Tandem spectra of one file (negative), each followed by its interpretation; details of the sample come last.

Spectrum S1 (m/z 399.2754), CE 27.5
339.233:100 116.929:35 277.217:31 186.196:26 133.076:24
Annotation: Best ion formula, uncertain: C22H39O6-. Some main peaks are unassigned, so the spectrum may be mixed.

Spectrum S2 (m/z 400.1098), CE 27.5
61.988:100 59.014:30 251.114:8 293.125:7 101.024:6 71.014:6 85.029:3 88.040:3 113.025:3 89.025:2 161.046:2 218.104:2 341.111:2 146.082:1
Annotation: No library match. Ranked ion formulas (unconfirmed): C13H22NO13- 0.78; C14H26NO8S2- 0.09. If C13H22NO13-: main product ions: 293.125 C12H21O8-, 251.114 C10H19O7-, 101.024 C4H5O3-, 71.014 C3H3O2-, 59.014 C2H3O2-.

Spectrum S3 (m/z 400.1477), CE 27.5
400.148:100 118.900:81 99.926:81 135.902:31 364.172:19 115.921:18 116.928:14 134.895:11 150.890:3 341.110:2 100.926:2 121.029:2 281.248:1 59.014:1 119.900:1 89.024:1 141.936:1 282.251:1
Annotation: Likely chromium adduct ion: CrC18H33O4Cl-. (p = 0.57).

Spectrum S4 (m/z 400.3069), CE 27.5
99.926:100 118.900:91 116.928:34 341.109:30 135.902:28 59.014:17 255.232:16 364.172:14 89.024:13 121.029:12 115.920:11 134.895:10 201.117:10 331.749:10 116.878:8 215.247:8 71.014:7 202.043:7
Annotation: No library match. Formula: undetermined. Fragments with one fitting formula: 89.024 C3H5O3-, 71.014 C3H3O2-, 59.014 C2H3O2-.

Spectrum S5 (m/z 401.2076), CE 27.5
401.208:100[precursor] 343.249:35 225.150:24[C13H21O3-] 59.014:18[C2H3O2-] 193.123:17[C12H17O2-] 341.109:15 121.029:15[C7H5O2-] 89.024:11[C3H5O3-] 99.081:11[C6H11O-] 243.160:10[C13H23O4-] 71.014:9[C3H3O2-] 171.102:8[C9H15O3-] 119.035:5[C4H7O4-] 101.024:5[C4H5O3-] 179.056:3 313.072:3 113.024:3[C5H5O3-] 211.134:3[C12H19O3-] 264.097:3 329.234:1 125.097:1 293.212:1 215.106:1 69.034:1 151.113:1 83.050:1 137.097:1 325.832:1
Annotation: Best ion formula, uncertain: C22H29N2O5-. (p = 0.53).

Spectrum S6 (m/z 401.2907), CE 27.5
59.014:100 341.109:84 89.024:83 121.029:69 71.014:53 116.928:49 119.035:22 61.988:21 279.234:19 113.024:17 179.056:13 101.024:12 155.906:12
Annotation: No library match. Formula: undetermined. Fragments with one fitting formula: 119.035 C4H7O4-, 113.024 C5H5O3-, 101.024 C4H5O3-, 89.024 C3H5O3-, 71.014 C3H3O2-, 59.014 C2H3O2-. Commonly read as 113.024 (hexuronic acid or hexose fragment), 89.024 (lactate), though other structures fit.

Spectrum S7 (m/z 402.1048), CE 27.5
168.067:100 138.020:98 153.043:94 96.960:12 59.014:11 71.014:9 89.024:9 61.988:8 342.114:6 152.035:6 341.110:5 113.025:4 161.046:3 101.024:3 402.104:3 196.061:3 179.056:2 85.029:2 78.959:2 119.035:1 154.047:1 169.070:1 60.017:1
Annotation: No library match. Ranked ion formulas (unconfirmed): C16H20NO11- 0.77; C17H24NO6S2- 0.18. If right, neutral C16H21NO11, [M-H]-. If C16H20NO11-: assigned ions: 168.067 C8H10NO3-, 152.035 C7H6NO3-, 138.020 C6H4NO3-, 89.024 C3H5O3-, 71.014 C3H3O2-, 59.014 C2H3O2-.

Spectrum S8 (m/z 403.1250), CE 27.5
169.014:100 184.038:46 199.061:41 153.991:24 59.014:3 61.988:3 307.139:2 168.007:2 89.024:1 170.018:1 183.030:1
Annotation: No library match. Ranked ion formulas (unconfirmed): C18H19N4O7- 0.10.

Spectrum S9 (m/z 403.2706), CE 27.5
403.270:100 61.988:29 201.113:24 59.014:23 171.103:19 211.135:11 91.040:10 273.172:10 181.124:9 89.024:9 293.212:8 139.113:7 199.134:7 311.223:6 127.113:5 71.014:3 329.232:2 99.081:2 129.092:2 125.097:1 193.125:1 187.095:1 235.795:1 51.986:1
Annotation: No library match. Formula: undetermined. Fragments with one fitting formula: 171.103 C9H15O3-, 139.113 C9H15O-, 129.092 C7H13O2-, 127.113 C8H15O-, 125.097 C8H13O-, 99.081 C6H11O-, 91.040 C3H7O3-, 89.024 C3H5O3-, 71.014 C3H3O2-, 59.014 C2H3O2-. Commonly read as 89.024 (lactate), though other structures fit.

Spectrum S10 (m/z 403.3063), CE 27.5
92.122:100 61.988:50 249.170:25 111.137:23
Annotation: Best ion formula, uncertain: C22H43O6-. Some main peaks are unassigned, so the spectrum may be mixed.

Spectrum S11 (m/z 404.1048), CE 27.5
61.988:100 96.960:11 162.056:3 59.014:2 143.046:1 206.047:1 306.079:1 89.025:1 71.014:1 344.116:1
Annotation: Best ion formula, uncertain: C12H22NO14-. (p = 0.52).

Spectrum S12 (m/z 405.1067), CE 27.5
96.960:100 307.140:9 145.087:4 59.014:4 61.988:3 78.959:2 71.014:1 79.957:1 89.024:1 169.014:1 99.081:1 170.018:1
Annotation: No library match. Ranked ion formulas (unconfirmed): C13H25O12S- 0.10.

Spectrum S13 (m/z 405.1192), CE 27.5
135.009:100 153.019:55[C7H5O4-] 91.019:47 109.029:27[C6H5O2-] 243.066:11[C14H11O4-] 297.061:10[C13H13O8-] 405.119:10[precursor] 61.988:7 137.024:5[C7H5O3-] 108.022:4 82.954:3 175.040:3 65.040:3 107.050:2 59.014:2 121.029:2 177.019:2 71.014:1 149.024:1 197.060:1
Annotation: [M-H]- of C20H22O9; a weak lead is O=C(OCc1ccccc1)c1ccc(OC2OC(CO)C(O)C(O)C2O)cc1O or something close to it. (p = 0.52).
Chance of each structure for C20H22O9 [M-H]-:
- 30% O=C(OCc1ccccc1)c1c(O)cccc1OC1OC(CO)C(O)C(O)C1O
- 3% O=C(OCc1ccccc1)c1ccc(OC2OC(CO)C(O)C(O)C2O)cc1O
- 3% trichocarpin, O=C(OCc1ccccc1)c1cc(O)ccc1OC1OC(CO)C(O)C(O)C1O
- 64% something else

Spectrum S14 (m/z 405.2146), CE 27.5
405.215:100[precursor] 164.072:53[C9H10NO2-] 73.041:42[C2H5N2O-] 200.141:36[C9H18N3O2-] 147.045:25[C9H7O2-] 182.130:17[C9H16N3O-] 239.151:15[C11H19N4O2-] 129.103:13[C6H13N2O-] 61.988:11 87.056:10[C3H7N2O-] 304.203:10[C17H26N3O2-] 233.166:9[C14H21N2O-] 59.014:8[C2H3O2-] 144.078:8[C5H10N3O2-] 243.123:8[C12H19O5-] 166.088:8[C9H12NO2-] 361.226:8 72.009:7[C2H2NO2-] 165.103:6[C9H13N2O-] 91.055:4[C7H7-] 97.040:4[C4H5N2O-] 155.119:4[C8H15N2O-] 127.051:4[C5H7N2O2-] 225.114:4 155.082:3[C7H11N2O2-] 92.117:2 96.960:2 157.135:2
Annotation: Best ion formula, uncertain: C20H29N4O5-. (p = 0.55).

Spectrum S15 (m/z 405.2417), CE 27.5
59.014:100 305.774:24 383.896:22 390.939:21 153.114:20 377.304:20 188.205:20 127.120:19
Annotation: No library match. Formula: undetermined. Fragments with one fitting formula: 153.114 C7H13N4-, 59.014 C2H3O2-.

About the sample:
Organism listed for the study: Zea mays
Acquired on: Q Exactive
Project: Reference metabolome of Zea mays, several tissues, redundant spectra removed
